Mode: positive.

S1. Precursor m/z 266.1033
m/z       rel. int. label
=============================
123.0461  31
124.1231  27
129.0750  23
130.0705  23
133.0856  25
136.0390  24
147.0085  29
148.0418  25
149.0254  27
164.0319  41
166.0507  308       C8H8NO3+
167.0543  49
173.1302  43
178.0509  317       C9H8NO3+ loss of C4H8O2
179.0528  49
188.9134  24
190.0904  24
200.8693  29
220.0964  1000      C12H14NO3+ loss of CH2O2
221.0972  203
227.0679  27
256.0116  30
Call: C13H16NO5+; most likely C13H15NO5 as [M+H]+. No structure assigned. A better scan would help confirm this. Estimated probability 0.77. Observed at 188 s.

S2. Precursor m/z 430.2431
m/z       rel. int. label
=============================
99.0460   51
102.0940  51
115.0414  92
123.1171  123       C9H15+
159.0667  330       C7H11O4+ (piece *CCOC(=O)CCC(=O)OC)
201.1255  27
216.1236  1000      C10H18NO4+
217.1257  108
242.1378  69
430.2384  54
Call: [M+H]+ of C21H35NO8, probably COC(=O)CCC(=O)OCCN1C(C)(C)CC(OC(=O)CCC(=O)OC)CC1(C)C. Likely class: Carboxylic acids and derivatives. Estimated probability 0.78. Observed at 190 s.
Possible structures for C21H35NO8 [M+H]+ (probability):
COC(=O)CCC(=O)OCCN1C(C)(C)CC(OC(=O)CCC(=O)OC)CC1(C)C: 0.78
other: 0.22

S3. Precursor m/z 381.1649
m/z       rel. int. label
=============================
137.0242  29
166.0519  24
178.0508  55        C9H8NO3+
180.0661  25
204.0655  200       C11H10NO3+
205.0694  24
206.0822  20
222.0763  1000      C11H12NO4+
223.0795  115
232.0602  64        C12H10NO4+
239.0566  35
250.0723  37
Call: C18H25N2O7+; most likely C18H24N2O7 as [M+H]+. No structure assigned. Estimated probability 0.81. Observed at 191 s.

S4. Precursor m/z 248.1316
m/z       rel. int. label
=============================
97.1003   46
102.0907  41        C5H12NO+
103.0235  92
109.1022  72        C8H13+
117.0378  48        C5H9OS+
123.0439  45        C7H7O2+
125.0993  41
127.0971  41
137.1192  48
157.1039  54
159.0839  1000      C8H15OS+ loss of C3H7NO2
161.0979  106
168.9865  48
175.0660  56
178.0490  69
194.9488  50
202.1164  59
203.1168  45
207.1474  57
222.0782  46
224.0830  43
238.9340  42
Call: Tentative composition C11H22NO3S+. Estimated probability 0.58. Observed at 192 s.

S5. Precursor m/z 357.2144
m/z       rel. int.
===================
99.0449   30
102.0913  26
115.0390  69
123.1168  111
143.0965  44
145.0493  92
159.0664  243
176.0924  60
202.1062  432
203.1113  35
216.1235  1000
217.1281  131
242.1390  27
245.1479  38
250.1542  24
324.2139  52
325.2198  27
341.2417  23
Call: Probably not a sample metabolite as such: magnesium adduct ion, MgC17H34N2O2Cl+. Estimated probability 0.51. Observed at 199 s.

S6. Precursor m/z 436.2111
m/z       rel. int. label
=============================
102.0942  53
109.1016  65        C8H13+
116.0179  50        C4H6NOS+
127.1129  112       C8H15O+
130.0495  71        C5H8NO3+
142.0308  60
143.0866  68        C11H11+
145.0552  92
159.0851  1000      C8H15OS+
160.0854  121
161.1002  67        C8H17OS+
162.0224  423       C5H8NO3S+
179.0495  338
202.1225  213       C13H16NO+
203.1117  56        C10H19O2S+
233.0590  113
272.1319  93        C13H22NO3S+
287.1431  190       C13H23N2O3S+
288.1478  61
359.1669  80        C16H27N2O5S+ loss of C2H7NO2
433.2785  98
434.2837  60
Call: Tentative composition C18H34N3O7S+. Estimated probability 0.51. Observed at 202 s.

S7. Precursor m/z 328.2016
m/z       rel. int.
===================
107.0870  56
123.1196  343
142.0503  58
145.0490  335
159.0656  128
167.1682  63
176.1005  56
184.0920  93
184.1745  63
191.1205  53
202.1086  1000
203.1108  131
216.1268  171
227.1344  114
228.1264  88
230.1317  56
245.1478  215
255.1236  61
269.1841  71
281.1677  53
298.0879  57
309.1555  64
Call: Tentative composition C19H26N3O2+. Much of the strong signal is not assigned to this ion. Observed at 206 s.

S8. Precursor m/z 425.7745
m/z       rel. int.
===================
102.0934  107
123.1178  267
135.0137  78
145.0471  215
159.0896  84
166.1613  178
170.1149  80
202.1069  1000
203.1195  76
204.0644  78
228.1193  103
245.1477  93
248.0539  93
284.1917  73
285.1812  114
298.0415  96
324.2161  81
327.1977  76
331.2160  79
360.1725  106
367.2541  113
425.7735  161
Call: By mass alone: 123.1178 C9H15+. Observed at 207 s.

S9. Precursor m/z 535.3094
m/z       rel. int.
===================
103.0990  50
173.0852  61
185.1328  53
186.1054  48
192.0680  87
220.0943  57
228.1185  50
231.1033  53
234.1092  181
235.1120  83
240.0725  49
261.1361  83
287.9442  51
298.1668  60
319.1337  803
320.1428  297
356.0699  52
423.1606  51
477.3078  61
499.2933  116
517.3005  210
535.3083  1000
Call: Precursor loses H2O to 517.3005. By mass alone: 103.0990 C3H11N4+. Observed at 209 s.

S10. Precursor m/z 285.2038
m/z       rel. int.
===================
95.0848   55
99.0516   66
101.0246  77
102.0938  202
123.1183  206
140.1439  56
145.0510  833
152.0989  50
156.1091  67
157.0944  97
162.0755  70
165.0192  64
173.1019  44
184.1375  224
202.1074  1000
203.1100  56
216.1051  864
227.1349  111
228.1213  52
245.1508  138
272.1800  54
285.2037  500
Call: By mass alone: 140.1439 C9H18N+. Observed at 212 s.

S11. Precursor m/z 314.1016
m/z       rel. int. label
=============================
99.0473   52
103.0573  60
105.0715  124
108.0537  38
123.1204  61
145.0499  48        C6H9O4+
151.0387  49        C8H7O3+
154.0157  56
159.0626  76
164.0339  35
166.0545  38
177.0352  31
179.0654  30
190.0546  41
202.1060  53
232.0521  39
250.0887  52        C16H12NO2+ loss of CH2O2 + H2O
260.0607  82
268.0980  1000      C16H14NO3+ loss of CH2O2
269.1008  284
270.1011  36
272.9316  29
Call: C17H16NO5+; most likely C17H15NO5 as [M+H]+. No structure assigned. A better scan would help confirm this. Estimated probability 0.75. Observed at 216 s.

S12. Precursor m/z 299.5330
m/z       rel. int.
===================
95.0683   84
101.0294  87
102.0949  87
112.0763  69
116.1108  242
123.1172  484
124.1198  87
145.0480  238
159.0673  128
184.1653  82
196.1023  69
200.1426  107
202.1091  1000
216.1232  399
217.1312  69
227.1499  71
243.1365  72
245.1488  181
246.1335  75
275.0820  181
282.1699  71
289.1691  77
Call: Unknown. Observed at 217 s.

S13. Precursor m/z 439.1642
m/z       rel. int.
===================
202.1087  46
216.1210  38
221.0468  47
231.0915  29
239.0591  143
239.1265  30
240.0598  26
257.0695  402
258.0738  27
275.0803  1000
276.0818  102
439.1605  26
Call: Tentative formulas, best first: C19H27N4O6S+, score 0.12. Observed at 218 s.

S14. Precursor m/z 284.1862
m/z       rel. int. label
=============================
123.1178  185       C9H15+
124.1209  36
135.1233  25
140.1443  26
145.0498  225       C6H9O4+
161.1349  28
162.0768  80        C6H12NO4+
175.0239  30
185.1026  35
202.1076  1000      C9H16NO4+ loss of C6H10
203.1093  104
209.1258  50
215.1017  30
226.0940  30
228.1201  89
235.0948  27
239.0963  28
243.0921  36
245.1547  150
256.1348  30
275.0946  36
282.2987  26
Call: Tentative composition C15H26NO4+. A better scan would help confirm this. Estimated probability 0.86. Observed at 221 s.

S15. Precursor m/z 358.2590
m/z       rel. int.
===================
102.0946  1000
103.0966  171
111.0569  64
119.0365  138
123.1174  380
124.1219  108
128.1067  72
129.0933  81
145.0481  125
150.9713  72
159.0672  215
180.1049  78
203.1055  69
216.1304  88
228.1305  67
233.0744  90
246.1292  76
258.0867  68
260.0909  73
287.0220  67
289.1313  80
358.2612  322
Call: Tentative composition C19H36NO5+. A better scan would help confirm this. Observed at 222 s.

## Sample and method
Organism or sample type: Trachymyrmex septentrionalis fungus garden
MS platform: maXis
Study design: Fungus garden of the leafcutter-like ant Trachymyrmex septentrionalis was deconstructed into fungus garden samples, corn flour substrate, ant trash and ants. Extracts were profiled by LC-MS/MS to map the chemistry of each component.
Method: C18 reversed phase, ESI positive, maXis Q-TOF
Extract: dichloromethane:methanol 2:1
Material: fungus garden
Project: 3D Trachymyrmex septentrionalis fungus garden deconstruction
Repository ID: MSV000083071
